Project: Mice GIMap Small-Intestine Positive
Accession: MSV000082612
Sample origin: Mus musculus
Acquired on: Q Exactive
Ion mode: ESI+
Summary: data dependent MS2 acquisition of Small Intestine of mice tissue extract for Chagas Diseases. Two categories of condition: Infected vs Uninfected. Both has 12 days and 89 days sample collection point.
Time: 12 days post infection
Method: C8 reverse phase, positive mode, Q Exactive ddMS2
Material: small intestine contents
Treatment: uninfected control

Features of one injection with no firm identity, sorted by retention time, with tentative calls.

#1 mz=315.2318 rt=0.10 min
{315.232 999 [C21H31O2+ (precursor)], 297.221 824 [C21H29O+ loss of H2O], 105.070 380 [C8H9+], 279.209 331, 85.065 328 [C5H9O+], 95.086 325 [C7H11+], 81.070 308 [C6H9+], 119.086 299 [C9H11+], 171.117 275 [C13H15+], 131.086 272 [C10H11+], 159.117 267 [C12H15+], 133.101 256 [C10H13+], 145.101 256 [C11H13+], 93.070 237 [C7H9+], 107.085 212 [C8H11+], 147.117 189 [C11H15+], 239.179 175 [C18H23+ loss of C3H8O2], 121.101 174 [C9H13+], 269.102 172, 109.101 170 [C8H13+], 223.148 166, 183.117 165 [C14H15+], 215.144 163 [C15H19O+], 79.054 160 [C6H7+], 83.086 155 [C6H11+], 135.116 153 [C10H15+], 297.256 153, 157.101 151 [C12H13+], 143.086 93 [C11H11+], 253.195 93 [C19H25+ loss of C2H6O2], 91.054 92 [C7H7+], 173.132 88 [C13H17+], 189.127 87 [C13H17O+], 197.133 86 [C15H17+], 67.054 83 [C5H7+], 185.133 83 [C14H17+]}
Annotation: [M+H-H2O]+ of C21H32O3; a weak lead is Alfaxalone, CC(=O)C1CCC2C3CCC4CC(O)CCC4(C)C3C(=O)CC12C or something close to it. Class: Steroids and steroid derivatives.
Ranked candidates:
Alfaxalone, CC(=O)C1CCC2C3CCC4CC(O)CCC4(C)C3C(=O)CC12C as [M+H-H2O]+, p=46%
5beta-pregn-11-ene-3,20-dione, CC(=O)C1CCC2C3CCC4CC(=O)CCC4(C)C3C=CC12C as [M+H]+, p=19%
CC(=O)C1CCC2C3CC(O)C4CC(O)CCC4(C)C3=CCC12C as [M+H-H2O]+, p=7%
7alpha-hydroxypregnenolone, CC(=O)C1CCC2C3C(O)C=C4CC(O)CCC4(C)C3CCC12C as [M+H-H2O]+, p=5%
CC(=O)C1CCC2C3CC=C4CC(O)CCC4(C)C3CC(O)C12C as [M+H-H2O]+, p=3%
something else, p=20%

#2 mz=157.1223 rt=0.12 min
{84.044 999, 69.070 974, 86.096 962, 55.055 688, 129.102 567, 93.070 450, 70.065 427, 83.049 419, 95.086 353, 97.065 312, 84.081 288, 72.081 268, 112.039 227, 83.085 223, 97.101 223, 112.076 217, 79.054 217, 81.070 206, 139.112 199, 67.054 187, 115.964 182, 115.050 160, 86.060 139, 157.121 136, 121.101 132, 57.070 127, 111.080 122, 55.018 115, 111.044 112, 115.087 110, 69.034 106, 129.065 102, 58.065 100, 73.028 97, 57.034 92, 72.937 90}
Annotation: Losses from the precursor: H2O to 139.112, 2 H2O to 121.101, C2H6O to 111.080, C2H4O2 to 97.101. Small ions: 139.112 C9H15O+, 129.102 C6H13N2O+, 115.087 C5H11N2O+, 112.076 C6H10NO+, 111.080 C7H11O+, 97.101 C7H13+, 97.065 C6H9O+, 95.086 C7H11+, 86.096 C5H12N+, 86.060 C4H8NO+, 84.081 C5H10N+, 84.044 C4H6NO+, 83.085 C6H11+, 83.049 C5H7O+, 81.070 C6H9+, 73.028 C3H5O2+, 69.070 C5H9+, 69.034 C4H5O+, 67.054 C5H7+, 57.070 C4H9+, 57.034 C3H5O+, 55.055 C4H7+, 55.018 C3H3O+. Possible markers: 86.096 (leucine or isoleucine immonium), 84.081 (lysine or pipecolate immonium), 84.044 (glutamate or glutamine fragment).

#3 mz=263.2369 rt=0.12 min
{263.237 999 [C18H31O+ (precursor)], 95.086 870 [C7H11+], 81.070 830 [C6H9+], 67.054 702 [C5H7+], 245.226 583 [C18H29+ loss of H2O], 109.101 416 [C8H13+], 91.054 415 [C7H7+], 93.070 381 [C7H9+], 79.054 332 [C6H7+], 119.085 308 [C9H11+], 105.070 291 [C8H9+], 133.101 248 [C10H13+], 107.086 235 [C8H11+], 121.101 211 [C9H13+], 135.117 187 [C10H15+], 69.070 184 [C5H9+], 147.117 183 [C11H15+], 57.070 172 [C4H9+], 83.085 166 [C6H11+], 123.117 162 [C9H15+], 121.065 96 [C8H9O+], 161.133 94 [C12H17+], 55.055 89 [C4H7+], 97.065 88 [C6H9O+], 149.133 87 [C11H17+], 245.153 86, 163.148 84 [C12H19+], 245.119 82, 175.076 72, 143.086 67, 227.142 66, 123.080 63 [C8H11O+], 95.050 62 [C6H7O+], 165.164 62 [C12H21+ loss of C6H10O], 120.081 58, 147.080 55}
Annotation: Ion formula C18H31O+; adduct and structure open. Class: Fatty Acyls.

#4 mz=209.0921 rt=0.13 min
{70.065 999 [C4H8N+], 181.097 786 [C9H13N2O2+ loss of CO], 84.044 673 [C4H6NO+], 209.091 499 [C10H13N2O3+ (precursor)], 164.016 304, 93.070 189 [C7H9+], 81.070 159 [C6H9+], 69.070 147 [C5H9+], 95.086 136 [C7H11+], 121.101 130 [C9H13+ loss of CN2O3], 67.054 130 [C5H7+], 107.085 107 [C8H11+], 121.065 107 [C8H9O+ loss of C2H4N2O2], 91.054 105 [C7H7+], 79.054 102 [C6H7+], 181.133 91, 105.070 89 [C8H9+], 103.054 89 [C8H7+], 55.054 83 [C4H7+], 110.071 83, 97.065 80 [C6H9O+], 135.117 80, 191.179 75, 185.927 74, 95.049 74 [C6H7O+], 84.081 73 [C5H10N+], 191.107 72, 98.060 69 [C5H8NO+], 131.049 65 [C9H7O+ loss of CH6N2O2], 149.096 61, 136.086 56, 57.070 54 [C4H9+], 163.111 41, 82.065 40, 109.065 39, 107.049 39}
Annotation: Ion formula probably C10H13N2O3+.
Ranked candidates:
Cyclo(Pro-Glu), O=C(O)CCC1NC(=O)C2CCCN2C1=O as [M+H-H2O]+, p=39%
1,7-diazatricyclo[7.3.0.03,7]dodecane-2,6,8-trione, O=C1C2CCC(=O)N2C(=O)C2CCCN12 as [M+H]+, p=7%
PyroGlu-Pro, O=C1CCC(C(=O)N2CCCC2C(=O)O)N1 as [M+H-H2O]+, p=4%
something else, p=50%

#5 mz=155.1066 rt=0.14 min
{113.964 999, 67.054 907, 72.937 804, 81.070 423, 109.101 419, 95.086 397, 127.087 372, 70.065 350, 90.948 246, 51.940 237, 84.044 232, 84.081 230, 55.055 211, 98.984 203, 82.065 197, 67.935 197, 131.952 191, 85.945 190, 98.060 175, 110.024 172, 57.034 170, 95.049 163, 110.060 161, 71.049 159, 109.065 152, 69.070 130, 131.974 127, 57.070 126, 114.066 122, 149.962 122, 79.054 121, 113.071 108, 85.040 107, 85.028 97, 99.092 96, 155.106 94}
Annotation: Losses from the precursor: CH2O2 to 109.101, C2H6O to 109.065, C2H4O2 to 95.086. Small ions: 127.087 C6H11N2O+, 114.066 C4H8N3O+, 113.071 C5H9N2O+, 110.060 C6H8NO+, 109.101 C8H13+, 109.065 C7H9O+, 99.092 C5H11N2+, 98.060 C5H8NO+, 95.086 C7H11+, 95.049 C6H7O+, 85.040 C3H5N2O+, 85.028 C4H5O2+, 84.081 C5H10N+, 84.044 C4H6NO+, 82.065 C5H8N+, 81.070 C6H9+, 79.054 C6H7+, 71.049 C4H7O+, 69.070 C5H9+, 67.054 C5H7+, 57.070 C4H9+, 57.034 C3H5O+, 55.055 C4H7+. Possible markers: 84.081 (lysine or pipecolate immonium), 84.044 (glutamate or glutamine fragment).

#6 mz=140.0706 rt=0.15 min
{140.071 999 [C7H10NO2+ (precursor)], 111.968 613, 122.060 603 [C7H8NO+ loss of H2O], 94.065 588 [C6H8N+ loss of CH2O2], 116.973 518, 54.947 515, 70.065 486 [C4H8N+ loss of C3H2O2], 112.039 428 [C5H6NO2+ loss of C2H4], 70.942 350, 67.054 333 [C5H7+ loss of C2H3NO2], 112.076 274 [C6H10NO+ loss of CO], 98.060 246 [C5H8NO+ loss of C2H2O], 84.081 227 [C5H10N+ loss of C2O2], 116.966 201, 80.945 194, 95.049 182 [C6H7O+ loss of CH3NO], 84.044 178 [C4H6NO+ loss of C3H4O], 69.070 174 [C5H9+ loss of C2HNO2], 57.935 170, 95.060 92, 88.952 90, 56.050 77 [C3H6N+ loss of C4H4O2], 68.050 70 [C4H6N+ loss of C3H4O2], 69.034 68 [C4H5O+ loss of C3H5NO], 70.029 66 [C3H4NO+ loss of C4H6O], 98.961 66, 80.049 62 [C5H6N+ loss of C2H4O2], 93.057 61 [C6H7N+•], 112.087 58, 129.979 58, 123.055 55, 95.086 55, 53.039 49 [C4H5+ loss of C3H5NO2], 72.957 43, 53.939 41, 96.044 41 [C5H6NO+ loss of C2H4O]}
Annotation: Ion formula C7H10NO2+; adduct and structure open.

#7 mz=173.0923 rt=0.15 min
{127.087 999 [C6H11N2O+ loss of CH2O2], 61.011 899, 95.086 852, 86.097 808 [C5H12N+ loss of C2HNO3], 84.081 797 [C5H10N+ loss of C2H3NO3], 71.049 663 [C4H7O+], 57.070 618 [C4H9+], 67.054 536 [C5H7+], 79.021 531, 84.044 526 [C4H6NO+ loss of C3H7NO2], 56.050 519 [C3H6N+], 55.055 490 [C4H7+], 99.055 478 [C4H7N2O+ loss of C3H6O2], 155.081 465 [C7H11N2O2+ loss of H2O], 81.070 455 [C6H9+ loss of CH4N2O3], 117.070 447, 131.086 439, 173.095 438, 69.070 436 [C5H9+], 100.076 430 [C5H10NO+ loss of C2H3NO2], 70.065 424 [C4H8N+], 146.060 420, 145.100 349, 72.081 335 [C4H10N+], 128.071 332 [C6H10NO2+ loss of CH3NO], 57.034 321 [C3H5O+], 72.044 319 [C3H6NO+], 145.064 311, 91.054 300, 114.091 298 [C6H12NO+ loss of CHNO2], 82.065 294 [C5H8N+ loss of C2H5NO3], 86.060 285 [C4H8NO+ loss of C3H5NO2], 128.107 282, 69.034 281 [C4H5O+], 85.028 272 [C4H5O2+ loss of C3H8N2O], 90.903 266}
Annotation: Ion formula probably C7H13N2O3+. A better scan would help confirm this.

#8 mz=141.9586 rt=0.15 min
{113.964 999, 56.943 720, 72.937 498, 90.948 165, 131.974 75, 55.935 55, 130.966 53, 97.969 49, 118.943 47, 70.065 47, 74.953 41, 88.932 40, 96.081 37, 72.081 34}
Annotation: Reads as inorganic or metal-containing ion.
